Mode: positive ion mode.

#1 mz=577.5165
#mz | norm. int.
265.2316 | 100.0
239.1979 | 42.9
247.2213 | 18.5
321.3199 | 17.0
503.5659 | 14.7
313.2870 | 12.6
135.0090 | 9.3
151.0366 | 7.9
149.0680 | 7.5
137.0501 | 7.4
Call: Composition C37H69O4+; not identified further. A better scan would help confirm this. Eluted at 4350 s.

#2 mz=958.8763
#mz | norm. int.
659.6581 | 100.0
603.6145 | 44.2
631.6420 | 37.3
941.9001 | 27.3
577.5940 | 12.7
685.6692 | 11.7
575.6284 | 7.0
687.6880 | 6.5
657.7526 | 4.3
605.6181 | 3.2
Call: Ion formula probably C61H116NO6+. A better scan would help confirm this. Confidence 0.74. Eluted at 4354 s.

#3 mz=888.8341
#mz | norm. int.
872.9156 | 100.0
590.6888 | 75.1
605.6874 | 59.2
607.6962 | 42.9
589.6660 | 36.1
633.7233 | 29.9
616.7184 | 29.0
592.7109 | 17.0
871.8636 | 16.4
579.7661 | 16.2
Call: Ion formula probably C57H110NO5+. A better scan would help confirm this. Eluted at 4353 s.

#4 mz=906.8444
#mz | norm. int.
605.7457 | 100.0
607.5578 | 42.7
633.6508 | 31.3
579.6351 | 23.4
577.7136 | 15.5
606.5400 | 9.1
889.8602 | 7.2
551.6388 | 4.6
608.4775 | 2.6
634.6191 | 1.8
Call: Ion formula probably C57H112NO6+. Eluted at 4351 s.

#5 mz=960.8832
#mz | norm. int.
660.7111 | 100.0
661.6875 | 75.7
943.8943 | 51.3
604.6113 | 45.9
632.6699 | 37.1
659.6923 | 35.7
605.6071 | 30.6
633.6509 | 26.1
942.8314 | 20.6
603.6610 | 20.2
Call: Ion formula probably C61H116NO6+. What was isolated is the M+2 isotope of that ion. Eluted at 4355 s.

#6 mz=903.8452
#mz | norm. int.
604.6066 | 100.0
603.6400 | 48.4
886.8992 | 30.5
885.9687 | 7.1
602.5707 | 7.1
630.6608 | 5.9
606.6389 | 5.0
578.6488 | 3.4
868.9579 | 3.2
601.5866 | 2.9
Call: Ion formula probably C57H111N2O5+. Another ion of the same compound would help confirm this. Eluted at 4349 s.

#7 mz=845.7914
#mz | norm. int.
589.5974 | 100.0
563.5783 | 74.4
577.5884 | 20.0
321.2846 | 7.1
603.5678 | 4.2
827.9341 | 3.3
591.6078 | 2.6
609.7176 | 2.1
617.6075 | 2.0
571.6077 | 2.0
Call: Ion formula probably C55H105O5+. A better scan would help confirm this. Eluted at 4348 s.

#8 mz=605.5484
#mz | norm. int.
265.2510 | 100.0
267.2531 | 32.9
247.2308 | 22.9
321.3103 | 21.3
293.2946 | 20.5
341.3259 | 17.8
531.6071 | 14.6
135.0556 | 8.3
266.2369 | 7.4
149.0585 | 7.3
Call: Ion formula probably C39H73O4+. Eluted at 4355 s.

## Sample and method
Source: Homo sapiens
MS platform: LTQ Orbitrap Velos
Treatment: MERS-CoV delta16 mutant infection
Time: 7 hours
Material: Calu-3 2B4 cells
Method: lipidomics, positive mode
Dataset: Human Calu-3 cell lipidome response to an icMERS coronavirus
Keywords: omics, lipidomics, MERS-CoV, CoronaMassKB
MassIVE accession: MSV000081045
